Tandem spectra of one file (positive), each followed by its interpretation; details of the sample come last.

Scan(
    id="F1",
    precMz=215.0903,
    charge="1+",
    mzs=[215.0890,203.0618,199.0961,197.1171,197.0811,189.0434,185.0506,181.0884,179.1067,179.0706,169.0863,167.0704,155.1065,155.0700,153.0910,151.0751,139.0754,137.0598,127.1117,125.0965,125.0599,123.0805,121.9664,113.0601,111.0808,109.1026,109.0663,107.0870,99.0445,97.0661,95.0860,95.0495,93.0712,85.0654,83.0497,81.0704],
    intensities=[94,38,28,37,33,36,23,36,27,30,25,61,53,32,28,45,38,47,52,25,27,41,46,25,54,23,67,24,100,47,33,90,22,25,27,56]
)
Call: Precursor loses H2O to 197.0811, 2 H2O to 179.0706, C2H4O2 to 155.0700, CH2O2 + H2O to 151.0751. Low-mass fragments fit 127.1117 C8H15O+, 125.0599 C7H9O2+, 113.0601 C6H9O2+, 111.0808 C7H11O+, 99.0445 C5H7O2+, 95.0860 C7H11+, 95.0495 C6H7O+, 85.0654 C5H9O+, 83.0497 C5H7O+, 81.0704 C6H9+. Retention 0.8 min.

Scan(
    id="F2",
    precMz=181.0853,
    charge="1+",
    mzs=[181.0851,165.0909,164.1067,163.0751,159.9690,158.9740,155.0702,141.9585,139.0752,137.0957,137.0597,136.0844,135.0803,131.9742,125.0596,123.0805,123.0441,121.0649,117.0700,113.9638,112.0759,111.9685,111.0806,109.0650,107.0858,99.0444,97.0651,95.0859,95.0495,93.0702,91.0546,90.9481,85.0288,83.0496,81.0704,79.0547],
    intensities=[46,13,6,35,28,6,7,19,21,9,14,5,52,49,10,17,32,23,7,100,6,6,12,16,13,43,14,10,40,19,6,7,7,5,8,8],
    annotation=["C10H13O3+ precursor","","","C10H11O2+ (loss of H2O)","","","C8H11O3+ (loss of C2H2)","","C8H11O2+ (loss of C2H2O)","C9H13O+ (loss of CO2)","C8H9O2+ (loss of C2H4O)","","","","C7H9O2+ (loss of C3H4O)","","C7H7O2+ (loss of C3H6O)","C8H9O+ (loss of C2H4O2)","C9H9+ (loss of CH2O2 + H2O)","","","","C7H11O+ (loss of C3H2O2)","C7H9O+ (loss of C3H4O2)","C8H11+ (loss of C2H2O3)","C5H7O2+ (loss of C5H6O)","C6H9O+ (loss of C4H4O2)","C7H11+ (loss of C3H2O3)","C6H7O+ (loss of C4H6O2)","C7H9+ (loss of C3H4O3)","C7H7+ (loss of C3H6O3)","","C4H5O2+ (loss of C6H8O)","C5H7O+ (loss of C5H6O2)","C6H9+","C6H7+"]
)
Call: Ion formula probably C10H13O3+. Confidence 0.67. Retention 0.7 min.

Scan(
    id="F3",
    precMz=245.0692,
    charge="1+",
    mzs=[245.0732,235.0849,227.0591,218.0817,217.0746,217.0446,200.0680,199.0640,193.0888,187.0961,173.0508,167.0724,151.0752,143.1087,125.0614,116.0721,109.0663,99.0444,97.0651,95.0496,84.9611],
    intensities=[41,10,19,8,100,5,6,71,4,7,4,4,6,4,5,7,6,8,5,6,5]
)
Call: Likely metal adduct ion. A better scan would help confirm this. Confidence 0.83. Retention 0.9 min.

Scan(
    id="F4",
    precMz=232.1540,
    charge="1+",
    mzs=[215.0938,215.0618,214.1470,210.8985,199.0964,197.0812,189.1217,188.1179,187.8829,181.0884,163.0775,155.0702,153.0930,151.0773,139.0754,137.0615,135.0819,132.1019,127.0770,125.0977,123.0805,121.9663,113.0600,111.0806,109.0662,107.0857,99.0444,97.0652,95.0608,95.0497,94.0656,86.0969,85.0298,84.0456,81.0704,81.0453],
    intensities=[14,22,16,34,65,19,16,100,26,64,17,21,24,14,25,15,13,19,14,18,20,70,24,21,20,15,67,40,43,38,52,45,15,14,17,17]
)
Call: Ion formula probably C11H22NO4+. Some main peaks are unassigned, so the spectrum may be mixed. Retention 0.7 min.

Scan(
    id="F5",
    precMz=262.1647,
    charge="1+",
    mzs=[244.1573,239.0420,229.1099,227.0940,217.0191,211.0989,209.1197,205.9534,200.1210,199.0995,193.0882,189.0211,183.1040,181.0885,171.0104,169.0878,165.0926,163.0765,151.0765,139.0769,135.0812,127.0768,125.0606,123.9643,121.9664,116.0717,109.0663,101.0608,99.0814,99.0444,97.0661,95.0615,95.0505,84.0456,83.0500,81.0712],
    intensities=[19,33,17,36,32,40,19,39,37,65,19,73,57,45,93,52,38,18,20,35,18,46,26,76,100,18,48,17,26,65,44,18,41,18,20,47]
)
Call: Ion formula probably C12H24NO5+. Some main peaks are unassigned, so the spectrum may be mixed. Retention 0.7 min.

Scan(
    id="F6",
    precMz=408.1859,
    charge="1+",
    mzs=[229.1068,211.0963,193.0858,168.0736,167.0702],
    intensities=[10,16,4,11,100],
    annotation=["C11H17O5+","C11H15O4+","C11H13O3+","","C9H11O3+"]
)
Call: Tentatively COc1cc(CC(O)CO)cc(OC)c1OC1OC(CO)C(O)C(O)C1O or a related isomer (C17H26O10, [M+NH4]+). Confidence 0.53. Retention 0.9 min.
Ranked candidates for C17H26O10 [M+NH4]+: 53% COc1cc(CC(O)CO)cc(OC)c1OC1OC(CO)C(O)C(O)C1O | 10% Todatriol glucoside, COc1cc(CC(O)COC2OC(CO)C(O)C(O)C2O)cc(O)c1OC | 6% COc1cc(CC(O)COC2OC(CO)C(O)C(O)C2O)cc(OC)c1O | 31% none of these

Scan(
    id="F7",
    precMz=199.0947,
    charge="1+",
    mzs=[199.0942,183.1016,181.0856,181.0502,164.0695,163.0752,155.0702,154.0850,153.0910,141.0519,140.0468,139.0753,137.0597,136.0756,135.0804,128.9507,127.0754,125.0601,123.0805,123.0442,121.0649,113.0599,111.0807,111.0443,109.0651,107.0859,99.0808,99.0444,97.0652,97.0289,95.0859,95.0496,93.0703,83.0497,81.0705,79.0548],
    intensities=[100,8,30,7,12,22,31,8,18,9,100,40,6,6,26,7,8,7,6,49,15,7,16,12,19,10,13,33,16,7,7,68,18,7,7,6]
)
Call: Precursor loses H2O to 181.0856. Low-mass fragments fit 155.0702 C8H11O3+, 136.0756 C8H10NO+, 127.0754 C7H11O2+, 125.0601 C7H9O2+, 123.0442 C7H7O2+, 121.0649 C8H9O+, 99.0808 C6H11O+. Retention 0.8 min.

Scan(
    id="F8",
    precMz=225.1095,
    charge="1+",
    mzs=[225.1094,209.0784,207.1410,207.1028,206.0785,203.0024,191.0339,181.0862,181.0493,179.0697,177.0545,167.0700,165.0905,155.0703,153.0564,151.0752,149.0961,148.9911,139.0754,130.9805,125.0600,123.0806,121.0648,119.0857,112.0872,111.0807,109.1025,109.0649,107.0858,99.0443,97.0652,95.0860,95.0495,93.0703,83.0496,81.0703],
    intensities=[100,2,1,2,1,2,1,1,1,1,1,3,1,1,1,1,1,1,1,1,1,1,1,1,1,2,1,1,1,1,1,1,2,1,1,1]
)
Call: Ion formula probably C10H18NaO4+. A better scan would help confirm this. Retention 0.8 min.

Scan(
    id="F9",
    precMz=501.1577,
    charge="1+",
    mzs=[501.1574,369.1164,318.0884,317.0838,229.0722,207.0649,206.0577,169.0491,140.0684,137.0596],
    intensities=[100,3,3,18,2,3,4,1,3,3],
    annotation=["C20H30NaO13+ precursor","C15H22NaO9+","","C11H18NaO9+","","C11H11O4+","C11H10O4+•","C8H9O4+","","C8H9O2+"]
)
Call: Tentatively COc1cc(OC)c(OC2OC(COC3OCC(O)(CO)C3O)C(O)C(O)C2O)c(OC)c1 or a related isomer (C20H30O13, [M+Na]+). Class: Organooxygen compounds. Confidence 0.51. Retention 0.7 min.

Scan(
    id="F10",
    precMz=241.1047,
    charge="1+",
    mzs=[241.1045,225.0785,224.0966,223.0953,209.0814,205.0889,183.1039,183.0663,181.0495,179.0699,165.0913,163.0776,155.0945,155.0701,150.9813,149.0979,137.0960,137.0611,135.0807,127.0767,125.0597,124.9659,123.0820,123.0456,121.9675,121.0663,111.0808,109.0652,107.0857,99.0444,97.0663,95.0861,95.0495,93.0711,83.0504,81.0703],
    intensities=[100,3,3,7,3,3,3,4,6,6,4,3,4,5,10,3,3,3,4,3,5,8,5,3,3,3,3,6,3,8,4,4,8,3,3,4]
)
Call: Ion formula probably C10H18NaO5+. Another ion of the same compound would help confirm this. Retention 0.7 min.

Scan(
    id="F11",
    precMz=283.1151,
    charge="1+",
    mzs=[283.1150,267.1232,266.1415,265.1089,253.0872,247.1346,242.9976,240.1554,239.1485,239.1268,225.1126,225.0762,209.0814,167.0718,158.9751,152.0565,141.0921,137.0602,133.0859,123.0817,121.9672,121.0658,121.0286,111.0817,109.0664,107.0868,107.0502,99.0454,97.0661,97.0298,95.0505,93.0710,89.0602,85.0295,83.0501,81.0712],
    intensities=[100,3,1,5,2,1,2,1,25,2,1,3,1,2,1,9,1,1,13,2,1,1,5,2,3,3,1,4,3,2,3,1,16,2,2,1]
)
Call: Low-mass fragments fit 89.0602 C4H9O2+. Commonly read as 89.0602 (polyethylene glycol unit), though other structures fit. Retention 0.7 min.

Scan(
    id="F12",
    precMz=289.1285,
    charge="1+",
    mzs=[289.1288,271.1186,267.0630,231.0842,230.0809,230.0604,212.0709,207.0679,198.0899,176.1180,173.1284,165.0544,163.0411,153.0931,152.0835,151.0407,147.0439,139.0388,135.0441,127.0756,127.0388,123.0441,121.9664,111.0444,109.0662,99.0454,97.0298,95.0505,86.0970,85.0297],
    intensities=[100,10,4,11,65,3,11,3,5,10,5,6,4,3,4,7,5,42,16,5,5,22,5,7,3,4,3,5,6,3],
    annotation=["C14H17N4O3+ precursor","C14H15N4O2+ (loss of H2O)","","","C13H12NO3+ (loss of CH5N3)","","C13H10NO2+ (loss of CH7N3O)","","","C10H14N3+","","C9H9O3+","","","","","C9H7O2+","C7H7O3+","C8H7O2+","C7H11O2+","C6H7O3+","C7H7O2+","","C6H7O2+","","","","","C5H12N+",""]
)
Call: C14H17N4O3+; most likely C14H16N4O3 as [M+H]+. No structure assigned. Confidence 0.77. Retention 0.7 min.

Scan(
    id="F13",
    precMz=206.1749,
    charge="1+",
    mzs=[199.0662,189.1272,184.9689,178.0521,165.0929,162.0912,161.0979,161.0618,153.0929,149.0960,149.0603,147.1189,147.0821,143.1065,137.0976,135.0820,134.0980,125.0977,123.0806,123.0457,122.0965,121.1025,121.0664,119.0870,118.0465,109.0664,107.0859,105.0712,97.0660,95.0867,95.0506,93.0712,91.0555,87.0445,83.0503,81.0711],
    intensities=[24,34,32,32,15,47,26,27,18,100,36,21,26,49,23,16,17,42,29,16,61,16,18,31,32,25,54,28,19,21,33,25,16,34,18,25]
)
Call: Ion formula probably C10H24NO3+. Some main peaks are unassigned, so the spectrum may be mixed. Retention 0.9 min.

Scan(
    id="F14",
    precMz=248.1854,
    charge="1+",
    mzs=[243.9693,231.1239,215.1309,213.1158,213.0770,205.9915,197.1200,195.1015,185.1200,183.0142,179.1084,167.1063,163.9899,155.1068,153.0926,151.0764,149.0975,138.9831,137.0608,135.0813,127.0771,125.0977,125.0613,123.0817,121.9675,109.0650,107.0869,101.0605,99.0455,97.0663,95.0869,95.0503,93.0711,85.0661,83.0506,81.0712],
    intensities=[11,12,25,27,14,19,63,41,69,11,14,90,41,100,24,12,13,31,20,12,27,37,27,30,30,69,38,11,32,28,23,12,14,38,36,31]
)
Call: Ion formula probably C12H26NO4+. A better scan would help confirm this. Some main peaks are unassigned, so the spectrum may be mixed. Retention 0.9 min.

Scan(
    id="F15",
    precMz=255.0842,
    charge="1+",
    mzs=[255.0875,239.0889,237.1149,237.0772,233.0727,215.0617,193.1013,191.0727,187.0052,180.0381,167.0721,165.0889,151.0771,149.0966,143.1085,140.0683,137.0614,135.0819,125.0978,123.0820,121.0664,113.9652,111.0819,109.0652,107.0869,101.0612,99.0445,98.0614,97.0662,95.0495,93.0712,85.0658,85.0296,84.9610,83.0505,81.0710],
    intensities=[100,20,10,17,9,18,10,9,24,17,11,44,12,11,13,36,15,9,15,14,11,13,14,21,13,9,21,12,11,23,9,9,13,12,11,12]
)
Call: Low-mass fragments fit 109.0652 C7H9O+, 99.0445 C5H7O2+, 95.0495 C6H7O+. Retention 0.7 min.

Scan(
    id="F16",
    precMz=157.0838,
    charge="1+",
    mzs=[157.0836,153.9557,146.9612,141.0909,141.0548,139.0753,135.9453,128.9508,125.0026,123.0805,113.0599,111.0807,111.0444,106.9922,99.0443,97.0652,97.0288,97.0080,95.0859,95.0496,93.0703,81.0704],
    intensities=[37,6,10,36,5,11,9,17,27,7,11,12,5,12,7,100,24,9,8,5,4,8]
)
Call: Ion formula probably C6H14NaO3+. The call may need more than this one scan. Retention 0.7 min.

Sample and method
Listed for the study as a whole: Homo sapiens, environmental samples
Mass spectrometer: Orbitrap (Q-Exactive)
Preparation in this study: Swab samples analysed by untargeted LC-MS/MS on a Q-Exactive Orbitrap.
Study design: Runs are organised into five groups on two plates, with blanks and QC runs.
Material: swab
